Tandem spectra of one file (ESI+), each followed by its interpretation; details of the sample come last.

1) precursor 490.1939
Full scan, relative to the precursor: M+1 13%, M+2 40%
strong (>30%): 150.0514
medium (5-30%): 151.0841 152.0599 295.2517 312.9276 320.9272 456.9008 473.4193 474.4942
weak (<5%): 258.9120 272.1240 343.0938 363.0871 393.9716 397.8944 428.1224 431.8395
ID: Candidate ion formulas, none certain: C20H33N3O9P+ (score 0.23, explains 47%). Eluted at 20.3 min. CE 35.

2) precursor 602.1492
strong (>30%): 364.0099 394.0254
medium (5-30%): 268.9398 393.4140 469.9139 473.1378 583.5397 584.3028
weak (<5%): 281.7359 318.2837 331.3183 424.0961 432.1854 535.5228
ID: Candidate ion formulas, none certain: C27H33NNaO9S2+ (score 0.17, explains 54%). Eluted at 21.6 min. CE 35.

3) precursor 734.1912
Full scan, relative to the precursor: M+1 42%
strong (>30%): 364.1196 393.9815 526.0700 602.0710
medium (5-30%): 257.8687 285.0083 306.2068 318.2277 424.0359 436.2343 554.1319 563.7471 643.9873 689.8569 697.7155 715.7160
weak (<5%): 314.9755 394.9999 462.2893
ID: Candidate ion formulas, none certain: C33H36NO18+ (score 0.63, explains 67%). Under C33H36NO18+: peaks explained: 554.1319 C27H24NO12+, 526.0700 C17H20NO18+, 424.0359 C13H14NO15+, 364.1196 C21H18NO5+, 306.2068 C18H28NO3+, 285.0083 C7H9O12+. Eluted at 21.9 min. CE 35.

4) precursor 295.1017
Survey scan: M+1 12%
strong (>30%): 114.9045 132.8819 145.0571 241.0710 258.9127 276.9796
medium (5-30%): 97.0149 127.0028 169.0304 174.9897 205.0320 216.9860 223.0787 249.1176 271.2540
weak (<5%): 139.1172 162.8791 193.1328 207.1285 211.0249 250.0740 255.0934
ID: Mass differences fit 3 H2O to 241.0710. Low-mass fragments fit 127.0028 C5H3O4+. Eluted at 22.5 min. CE 35.

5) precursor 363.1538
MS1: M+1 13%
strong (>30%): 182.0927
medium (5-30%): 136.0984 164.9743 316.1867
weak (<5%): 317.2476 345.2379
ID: No confident match or formula. Eluted at 24.0 min. CE 35.

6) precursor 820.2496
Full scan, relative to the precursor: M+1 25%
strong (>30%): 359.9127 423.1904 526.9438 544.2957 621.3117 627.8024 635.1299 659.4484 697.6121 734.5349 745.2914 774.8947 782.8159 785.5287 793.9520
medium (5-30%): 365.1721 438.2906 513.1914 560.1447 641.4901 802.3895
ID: Best ion formula, uncertain: C34H46NO22+. This scan alone may not settle the call. Much of the strong signal is not assigned to this ion. Eluted at 25.7 min. CE 35.

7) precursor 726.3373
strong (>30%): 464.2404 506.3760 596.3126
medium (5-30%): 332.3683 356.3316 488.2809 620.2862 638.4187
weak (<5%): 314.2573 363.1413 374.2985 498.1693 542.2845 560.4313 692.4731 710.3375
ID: Candidate ion formulas, none certain: C41H48N3O9+ (score 0.09, explains 72%). Eluted at 27.6 min. CE 35.

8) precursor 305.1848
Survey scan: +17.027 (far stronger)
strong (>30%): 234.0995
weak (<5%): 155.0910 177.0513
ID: Candidate ion formulas, none certain: C17H25N2O3+ (score 0.09, explains 63%). Eluted at 28.0 min. CE 35.

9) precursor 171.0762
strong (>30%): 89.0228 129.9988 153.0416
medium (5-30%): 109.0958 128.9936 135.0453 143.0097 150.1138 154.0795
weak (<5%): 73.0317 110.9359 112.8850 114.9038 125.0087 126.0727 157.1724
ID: Best ion formula, uncertain: C7H11N2O3+. Much of the strong signal is not assigned to this ion. Eluted at 29.6 min. CE 35.

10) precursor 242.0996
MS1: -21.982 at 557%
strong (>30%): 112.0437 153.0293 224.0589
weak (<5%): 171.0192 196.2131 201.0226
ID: Best ion formula, uncertain: C9H17NNaO5+. This ion alone may not settle the call. Much of the strong signal is not assigned to this ion. Eluted at 29.9 min. CE 35.

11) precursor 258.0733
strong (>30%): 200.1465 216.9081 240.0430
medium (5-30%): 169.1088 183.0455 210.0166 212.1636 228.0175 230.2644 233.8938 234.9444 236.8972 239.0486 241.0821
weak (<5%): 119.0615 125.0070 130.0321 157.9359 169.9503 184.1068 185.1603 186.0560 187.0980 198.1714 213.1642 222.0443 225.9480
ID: Best ion formula, uncertain: C9H17KNO5+. This ion alone may not settle the call. Much of the strong signal is not assigned to this ion. Eluted at 30.0 min. CE 35.

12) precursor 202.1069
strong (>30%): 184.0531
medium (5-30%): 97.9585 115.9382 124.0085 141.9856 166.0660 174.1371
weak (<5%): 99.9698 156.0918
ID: Best ion formula, uncertain: C9H16NO4+. This ion alone may not settle the call. Much of the strong signal is not assigned to this ion. Eluted at 30.0 min. CE 35.

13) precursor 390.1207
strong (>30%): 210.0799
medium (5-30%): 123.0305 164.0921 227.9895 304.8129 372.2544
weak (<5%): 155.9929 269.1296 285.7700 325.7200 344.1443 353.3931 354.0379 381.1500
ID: Candidate ion formulas, none certain: C16H24NO8S+ (score 0.12, explains 45%). Eluted at 30.1 min. CE 35.

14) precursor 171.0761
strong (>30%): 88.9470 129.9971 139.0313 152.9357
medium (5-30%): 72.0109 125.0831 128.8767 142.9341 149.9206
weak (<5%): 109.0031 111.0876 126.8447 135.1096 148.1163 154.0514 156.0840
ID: Best ion formula, uncertain: C7H11N2O3+. Much of the strong signal is not assigned to this ion. Eluted at 30.7 min. CE 35.

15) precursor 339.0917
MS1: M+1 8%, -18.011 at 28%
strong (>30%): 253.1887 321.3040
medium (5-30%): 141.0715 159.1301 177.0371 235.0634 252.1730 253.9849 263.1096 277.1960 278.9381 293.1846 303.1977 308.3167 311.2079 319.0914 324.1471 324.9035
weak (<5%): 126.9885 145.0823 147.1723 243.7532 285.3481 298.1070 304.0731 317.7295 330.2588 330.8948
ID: Best ion formula, uncertain: C12H19O11+. Much of the strong signal is not assigned to this ion. Eluted at 32.9 min. CE 35.

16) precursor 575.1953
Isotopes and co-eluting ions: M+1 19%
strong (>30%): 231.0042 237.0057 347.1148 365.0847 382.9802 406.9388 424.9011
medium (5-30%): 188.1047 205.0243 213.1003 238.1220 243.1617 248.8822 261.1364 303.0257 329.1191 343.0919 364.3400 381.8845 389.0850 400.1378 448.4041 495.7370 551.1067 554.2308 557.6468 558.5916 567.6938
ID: Candidate ion formulas, none certain: C19H36N4O14P+ (score 0.16, explains 52%). Eluted at 33.4 min. CE 35.

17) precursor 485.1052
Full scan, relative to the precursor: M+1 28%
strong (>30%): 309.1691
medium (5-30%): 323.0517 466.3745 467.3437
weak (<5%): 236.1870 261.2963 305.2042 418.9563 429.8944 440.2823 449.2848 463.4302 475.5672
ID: Best ion formula, uncertain: C22H22NaO11+. Much of the strong signal is not assigned to this ion. Eluted at 34.3 min. CE 35.

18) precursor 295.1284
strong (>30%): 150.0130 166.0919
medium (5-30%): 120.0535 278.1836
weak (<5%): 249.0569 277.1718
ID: Best ion formula, uncertain: C14H19N2O5+. Much of the strong signal is not assigned to this ion. Eluted at 35.5 min. CE 35.

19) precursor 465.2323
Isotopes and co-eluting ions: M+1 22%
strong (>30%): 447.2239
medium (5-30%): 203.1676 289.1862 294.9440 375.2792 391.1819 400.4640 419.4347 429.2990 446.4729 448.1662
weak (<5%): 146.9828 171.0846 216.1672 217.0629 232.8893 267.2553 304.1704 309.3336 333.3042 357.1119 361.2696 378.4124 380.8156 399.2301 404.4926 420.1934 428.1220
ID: Candidate ion formulas, none certain: C22H33N4O7+ (score 0.09, explains 33%). Eluted at 39.1 min. CE 35.

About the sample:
Listed for the study as a whole: Petroselinum crispum, blank sample
Mass spectrometer: LTQ-FT (Thermo Fisher Scientific)
Sample: treatment: cultivation shelf grown; tissue: root; cultivar: Paramount; organism: Petroselinum crispum
Title: LC-MS analysis of parsley
Repository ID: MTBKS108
